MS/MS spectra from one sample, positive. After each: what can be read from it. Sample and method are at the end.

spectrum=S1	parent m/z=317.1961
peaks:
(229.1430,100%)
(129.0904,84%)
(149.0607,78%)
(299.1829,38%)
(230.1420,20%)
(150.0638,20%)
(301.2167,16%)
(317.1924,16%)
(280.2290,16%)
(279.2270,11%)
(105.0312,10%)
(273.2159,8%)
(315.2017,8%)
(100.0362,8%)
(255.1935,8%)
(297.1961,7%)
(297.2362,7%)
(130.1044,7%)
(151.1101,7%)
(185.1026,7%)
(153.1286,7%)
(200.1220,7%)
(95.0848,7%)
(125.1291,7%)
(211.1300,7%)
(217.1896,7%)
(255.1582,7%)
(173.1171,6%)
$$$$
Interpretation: Candidate ion formulas, none certain: C16H29O6+ 0.85; C17H25N4O2+ 0.13. Top candidate: [M+H]+ of C16H28O6. If C16H29O6+: fragment formulas: 299.1829 C16H27O5+, 255.1935 C15H27O3+, 255.1582 C14H23O4+, 229.1430 C12H21O4+, 173.1171 C9H17O3+, 153.1286 C10H17O+, 151.1101 C10H15O+, 149.0607 C9H9O2+, 129.0904 C7H13O2+, 95.0848 C7H11+. Observed at 5.0 min.

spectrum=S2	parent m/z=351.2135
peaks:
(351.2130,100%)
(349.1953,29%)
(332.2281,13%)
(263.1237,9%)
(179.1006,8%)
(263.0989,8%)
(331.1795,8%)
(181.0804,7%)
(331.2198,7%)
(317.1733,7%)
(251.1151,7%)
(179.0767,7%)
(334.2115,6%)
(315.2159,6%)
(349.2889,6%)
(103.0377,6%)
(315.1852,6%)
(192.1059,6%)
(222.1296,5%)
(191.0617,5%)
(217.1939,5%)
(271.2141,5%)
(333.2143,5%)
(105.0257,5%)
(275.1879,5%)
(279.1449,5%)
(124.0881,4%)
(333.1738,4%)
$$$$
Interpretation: Best ion formula, uncertain: C20H31O5+. This scan alone may not settle the call. Observed at 4.9 min.

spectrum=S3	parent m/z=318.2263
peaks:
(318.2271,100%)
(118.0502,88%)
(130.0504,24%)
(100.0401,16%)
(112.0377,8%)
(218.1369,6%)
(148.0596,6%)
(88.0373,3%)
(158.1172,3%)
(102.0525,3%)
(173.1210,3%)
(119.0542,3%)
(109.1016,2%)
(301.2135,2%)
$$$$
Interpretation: Best ion formula, uncertain: C16H32NO5+. Observed at 4.9 min.
Peak formulas, by exact mass: 100.0401 = C4H6NO2+; 112.0377 = C5H6NO2+; 118.0502 = C4H8NO3+; 130.0504 = C5H8NO3+; 148.0596 = C5H10NO4+; 218.1369 = C10H20NO4+; 318.2271 = precursor

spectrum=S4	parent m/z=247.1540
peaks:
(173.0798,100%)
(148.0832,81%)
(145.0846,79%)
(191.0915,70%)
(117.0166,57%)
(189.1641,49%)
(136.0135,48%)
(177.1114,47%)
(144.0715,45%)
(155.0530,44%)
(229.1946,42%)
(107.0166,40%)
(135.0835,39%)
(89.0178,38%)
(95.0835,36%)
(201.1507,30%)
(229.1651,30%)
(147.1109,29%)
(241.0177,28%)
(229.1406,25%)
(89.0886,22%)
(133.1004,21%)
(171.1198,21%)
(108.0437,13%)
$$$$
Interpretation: Mass differences fit CH2O2 to 201.1507, C4H8 to 191.0915. Observed at 4.9 min.

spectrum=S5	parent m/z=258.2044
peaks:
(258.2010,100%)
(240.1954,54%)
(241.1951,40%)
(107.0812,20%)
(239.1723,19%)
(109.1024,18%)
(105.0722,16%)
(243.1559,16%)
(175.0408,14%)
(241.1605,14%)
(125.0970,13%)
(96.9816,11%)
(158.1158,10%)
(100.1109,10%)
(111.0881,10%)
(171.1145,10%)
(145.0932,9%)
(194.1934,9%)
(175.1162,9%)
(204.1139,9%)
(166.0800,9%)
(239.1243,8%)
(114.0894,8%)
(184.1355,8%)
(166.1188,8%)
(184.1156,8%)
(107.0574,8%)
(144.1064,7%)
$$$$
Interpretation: Mass differences fit H2O to 240.1954. Low-mass fragments fit 100.1109 C6H14N+. Observed at 4.8 min.

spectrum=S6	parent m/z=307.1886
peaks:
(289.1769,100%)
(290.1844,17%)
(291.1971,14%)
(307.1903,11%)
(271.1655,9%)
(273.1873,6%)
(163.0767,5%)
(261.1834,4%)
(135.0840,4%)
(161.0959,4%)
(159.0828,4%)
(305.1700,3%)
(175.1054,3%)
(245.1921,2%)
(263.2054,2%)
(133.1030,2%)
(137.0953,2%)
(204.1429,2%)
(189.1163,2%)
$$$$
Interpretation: Best ion formula, uncertain: C18H27O4+. Observed at 4.8 min.
Peak formulas, by exact mass: 161.0959 = C11H13O+; 163.0767 = C10H11O2+; 261.1834 = C17H25O2+ loss of CH2O2; 289.1769 = C18H25O3+ loss of H2O; 307.1903 = precursor

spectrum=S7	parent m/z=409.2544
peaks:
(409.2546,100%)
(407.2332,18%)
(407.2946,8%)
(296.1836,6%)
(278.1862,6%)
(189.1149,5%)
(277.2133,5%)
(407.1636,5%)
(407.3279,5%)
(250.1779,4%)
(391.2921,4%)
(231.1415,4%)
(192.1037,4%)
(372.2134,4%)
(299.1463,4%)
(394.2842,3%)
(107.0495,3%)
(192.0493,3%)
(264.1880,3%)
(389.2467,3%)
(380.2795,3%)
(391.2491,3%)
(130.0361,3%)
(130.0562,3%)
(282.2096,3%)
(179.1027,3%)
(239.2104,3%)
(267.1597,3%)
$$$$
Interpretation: Mass differences fit HF to 389.2467, C5H8O4 to 277.2133. Observed at 5.0 min.

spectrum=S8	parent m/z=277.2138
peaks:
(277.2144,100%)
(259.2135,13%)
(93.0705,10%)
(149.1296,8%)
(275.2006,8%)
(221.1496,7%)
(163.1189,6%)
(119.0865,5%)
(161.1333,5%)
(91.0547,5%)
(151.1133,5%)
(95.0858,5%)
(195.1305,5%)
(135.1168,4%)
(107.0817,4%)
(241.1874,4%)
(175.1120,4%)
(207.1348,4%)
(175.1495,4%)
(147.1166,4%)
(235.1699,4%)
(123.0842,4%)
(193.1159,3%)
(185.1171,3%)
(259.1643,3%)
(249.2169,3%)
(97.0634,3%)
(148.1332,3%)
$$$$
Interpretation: Best ion formula, uncertain: C18H29O2+. Observed at 5.0 min.

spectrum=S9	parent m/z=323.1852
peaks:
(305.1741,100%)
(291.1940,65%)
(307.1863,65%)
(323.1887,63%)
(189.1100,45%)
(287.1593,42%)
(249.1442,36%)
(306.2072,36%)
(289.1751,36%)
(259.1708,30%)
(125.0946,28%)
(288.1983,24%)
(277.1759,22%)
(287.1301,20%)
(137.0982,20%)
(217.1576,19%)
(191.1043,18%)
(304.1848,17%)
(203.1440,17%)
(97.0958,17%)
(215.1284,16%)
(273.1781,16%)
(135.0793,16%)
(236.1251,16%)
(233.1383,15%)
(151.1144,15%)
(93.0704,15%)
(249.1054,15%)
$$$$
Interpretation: Best ion formula, uncertain: C18H27O5+. Some main peaks are unassigned, so the spectrum may be mixed. Observed at 4.8 min.

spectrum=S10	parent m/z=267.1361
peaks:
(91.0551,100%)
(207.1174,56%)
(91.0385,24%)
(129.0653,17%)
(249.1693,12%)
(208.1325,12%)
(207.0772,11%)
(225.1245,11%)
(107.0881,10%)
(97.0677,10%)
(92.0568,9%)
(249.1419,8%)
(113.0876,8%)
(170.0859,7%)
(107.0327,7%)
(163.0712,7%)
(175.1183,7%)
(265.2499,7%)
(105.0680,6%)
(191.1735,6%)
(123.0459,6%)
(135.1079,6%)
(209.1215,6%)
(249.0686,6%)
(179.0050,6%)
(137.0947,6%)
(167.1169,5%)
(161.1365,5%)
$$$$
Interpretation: Mass differences fit C2H2O to 225.1245, C2H4O2 to 207.1174. Low-mass fragments fit 91.0385 C3H7O3+. Observed at 5.0 min.

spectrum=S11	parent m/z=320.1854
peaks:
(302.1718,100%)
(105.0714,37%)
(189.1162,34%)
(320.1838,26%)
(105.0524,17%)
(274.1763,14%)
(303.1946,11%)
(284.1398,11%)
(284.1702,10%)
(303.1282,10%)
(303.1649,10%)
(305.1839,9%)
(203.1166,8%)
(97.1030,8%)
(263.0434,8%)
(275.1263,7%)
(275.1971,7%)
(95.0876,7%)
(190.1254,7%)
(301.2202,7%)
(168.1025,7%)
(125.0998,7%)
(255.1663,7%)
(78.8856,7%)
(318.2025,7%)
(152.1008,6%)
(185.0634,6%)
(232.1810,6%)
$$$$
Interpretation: Ion C18H26NO4+, likely [M+H]+ of C18H25NO4; structure open. This scan alone may not settle the call. Observed at 4.8 min.
Peak formulas, by exact mass: 97.1030 = C7H13+; 105.0714 = C8H9+; 168.1025 = C9H14NO2+; 275.1263 = C16H19O4+ loss of C2H7N; 302.1718 = C18H24NO3+ loss of H2O; 320.1838 = precursor

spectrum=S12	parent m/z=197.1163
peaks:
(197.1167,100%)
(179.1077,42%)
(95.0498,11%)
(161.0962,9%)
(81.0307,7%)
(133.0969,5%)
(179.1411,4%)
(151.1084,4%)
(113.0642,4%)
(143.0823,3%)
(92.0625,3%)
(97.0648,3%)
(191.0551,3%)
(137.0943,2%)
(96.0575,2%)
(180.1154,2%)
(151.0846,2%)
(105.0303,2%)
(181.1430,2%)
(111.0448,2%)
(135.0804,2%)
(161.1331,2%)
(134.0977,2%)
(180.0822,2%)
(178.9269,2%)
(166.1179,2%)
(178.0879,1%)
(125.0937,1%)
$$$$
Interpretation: Ion C11H17O3+, likely [M+H]+ of C11H16O3; structure open. Observed at 4.9 min.
Possible structures for C11H16O3 [M+H]+ (probability): Loliolide, CC1(C)CC(O)CC2(C)OC(=O)C=C12 24%; CC1(C)CC(O)CC2(C)OC1=CC2=O 20%; 6-(5-oxocyclopenten-1-yl)hexanoic acid, O=C(O)CCCCCC1=CCCC1=O 4%; not listed 52%
Peak formulas, by exact mass: 95.0498 = C6H7O+; 97.0648 = C6H9O+; 111.0448 = C6H7O2+ loss of C5H10O; 135.0804 = C9H11O+ loss of C2H6O2; 161.0962 = C11H13O+ loss of 2 H2O; 179.1077 = C11H15O2+ loss of H2O; 197.1167 = precursor

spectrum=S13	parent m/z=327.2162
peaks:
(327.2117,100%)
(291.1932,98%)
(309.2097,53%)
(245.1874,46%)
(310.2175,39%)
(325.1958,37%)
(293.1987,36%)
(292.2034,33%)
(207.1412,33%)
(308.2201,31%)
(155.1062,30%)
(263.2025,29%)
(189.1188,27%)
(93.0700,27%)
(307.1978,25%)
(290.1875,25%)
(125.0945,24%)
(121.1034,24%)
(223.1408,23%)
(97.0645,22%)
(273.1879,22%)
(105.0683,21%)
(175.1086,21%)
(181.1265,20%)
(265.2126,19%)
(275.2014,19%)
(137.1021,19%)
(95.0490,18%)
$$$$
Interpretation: Mass differences fit 3 H2O to 273.1879, CH2O2 + H2O to 263.2025. Candidate ion formulas, none certain: C18H31O5+ 0.51. If C18H31O5+: assigned ions: 309.2097 C18H29O4+, 291.1932 C18H27O3+, 273.1879 C18H25O2+, 263.2025 C17H27O2+, 245.1874 C17H25O+, 155.1062 C9H15O2+, 125.0945 C8H13O+, 105.0683 C8H9+, 97.0645 C6H9O+, 95.0490 C6H7O+, 93.0700 C7H9+. Observed at 4.9 min.

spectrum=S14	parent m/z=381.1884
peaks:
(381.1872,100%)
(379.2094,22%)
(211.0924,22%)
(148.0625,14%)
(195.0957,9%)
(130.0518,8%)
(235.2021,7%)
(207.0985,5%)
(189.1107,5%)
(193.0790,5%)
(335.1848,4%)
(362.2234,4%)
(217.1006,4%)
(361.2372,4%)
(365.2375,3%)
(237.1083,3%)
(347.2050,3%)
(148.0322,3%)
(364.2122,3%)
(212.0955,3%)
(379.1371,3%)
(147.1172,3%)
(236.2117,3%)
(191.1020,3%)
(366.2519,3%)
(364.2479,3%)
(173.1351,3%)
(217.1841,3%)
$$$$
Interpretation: Mass differences fit H2S to 347.2050, CH2O2 to 335.1848. Low-mass fragments fit 147.1172 C11H15+. Observed at 4.8 min.

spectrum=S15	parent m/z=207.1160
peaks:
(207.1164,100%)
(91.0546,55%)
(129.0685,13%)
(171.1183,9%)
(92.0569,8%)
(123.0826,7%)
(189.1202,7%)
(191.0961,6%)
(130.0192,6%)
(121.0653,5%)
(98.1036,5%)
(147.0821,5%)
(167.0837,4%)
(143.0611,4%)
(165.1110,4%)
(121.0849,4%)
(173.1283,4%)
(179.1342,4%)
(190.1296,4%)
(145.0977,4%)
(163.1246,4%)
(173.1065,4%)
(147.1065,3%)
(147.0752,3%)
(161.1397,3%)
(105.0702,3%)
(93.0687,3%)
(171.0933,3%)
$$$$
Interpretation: The ion is C16H15+. This scan alone may not settle the call. Observed at 5.0 min.
Peak formulas, by exact mass: 91.0546 = C7H7+; 93.0687 = C7H9+; 105.0702 = C8H9+; 129.0685 = C10H9+ loss of C6H6; 207.1164 = precursor

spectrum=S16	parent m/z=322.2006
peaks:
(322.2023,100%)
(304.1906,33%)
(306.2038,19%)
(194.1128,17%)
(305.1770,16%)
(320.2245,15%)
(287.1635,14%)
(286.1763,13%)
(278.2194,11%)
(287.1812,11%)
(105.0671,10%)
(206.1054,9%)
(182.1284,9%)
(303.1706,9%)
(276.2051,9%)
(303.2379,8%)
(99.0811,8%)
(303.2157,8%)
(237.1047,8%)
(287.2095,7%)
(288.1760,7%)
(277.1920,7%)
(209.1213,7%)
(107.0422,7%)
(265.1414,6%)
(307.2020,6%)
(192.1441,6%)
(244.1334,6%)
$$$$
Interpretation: Best ion formula, uncertain: C18H28NO4+. Observed at 5.0 min.

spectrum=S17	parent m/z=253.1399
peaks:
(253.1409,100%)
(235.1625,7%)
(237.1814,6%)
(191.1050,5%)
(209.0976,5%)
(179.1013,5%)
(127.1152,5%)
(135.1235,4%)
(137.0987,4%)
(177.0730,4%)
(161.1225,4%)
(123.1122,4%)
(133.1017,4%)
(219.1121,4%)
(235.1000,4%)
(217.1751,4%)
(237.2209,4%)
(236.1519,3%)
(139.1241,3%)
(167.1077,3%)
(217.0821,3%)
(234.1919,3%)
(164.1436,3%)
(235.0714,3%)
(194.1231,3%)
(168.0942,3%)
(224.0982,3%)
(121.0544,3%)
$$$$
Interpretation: Low-mass fragments fit 139.1241 C8H15N2+, 133.1017 C10H13+. Observed at 4.8 min.

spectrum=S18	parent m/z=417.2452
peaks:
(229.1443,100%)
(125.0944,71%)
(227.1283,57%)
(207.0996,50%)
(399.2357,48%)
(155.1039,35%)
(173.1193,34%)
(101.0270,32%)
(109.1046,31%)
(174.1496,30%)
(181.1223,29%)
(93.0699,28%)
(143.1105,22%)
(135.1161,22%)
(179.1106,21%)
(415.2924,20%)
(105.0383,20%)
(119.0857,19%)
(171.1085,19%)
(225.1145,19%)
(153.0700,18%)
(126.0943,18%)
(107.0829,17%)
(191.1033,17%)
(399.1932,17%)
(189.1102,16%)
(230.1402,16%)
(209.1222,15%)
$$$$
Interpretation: Mass differences fit H2O to 399.2357. Observed at 5.0 min.

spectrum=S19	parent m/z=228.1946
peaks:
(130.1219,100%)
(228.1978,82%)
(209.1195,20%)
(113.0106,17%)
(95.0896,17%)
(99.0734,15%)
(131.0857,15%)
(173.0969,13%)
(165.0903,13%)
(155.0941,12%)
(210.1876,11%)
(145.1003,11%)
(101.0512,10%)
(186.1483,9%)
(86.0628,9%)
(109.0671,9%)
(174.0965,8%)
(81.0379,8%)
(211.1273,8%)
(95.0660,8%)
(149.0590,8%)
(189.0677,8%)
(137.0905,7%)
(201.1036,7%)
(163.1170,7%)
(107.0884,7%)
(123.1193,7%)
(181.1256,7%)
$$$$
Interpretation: Best ion formula, uncertain: C13H26NO2+. Observed at 4.9 min.

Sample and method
Organism or sample type: Homo sapiens
Mass spectrometer: maXis
Preparation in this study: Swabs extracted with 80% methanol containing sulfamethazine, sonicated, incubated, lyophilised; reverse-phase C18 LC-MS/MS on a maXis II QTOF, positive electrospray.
Clinical group: deceased
Method: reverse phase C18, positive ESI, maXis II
Material: skin swab
Extract: 80% methanol
Treatment: decomposition of donor body outdoors
Data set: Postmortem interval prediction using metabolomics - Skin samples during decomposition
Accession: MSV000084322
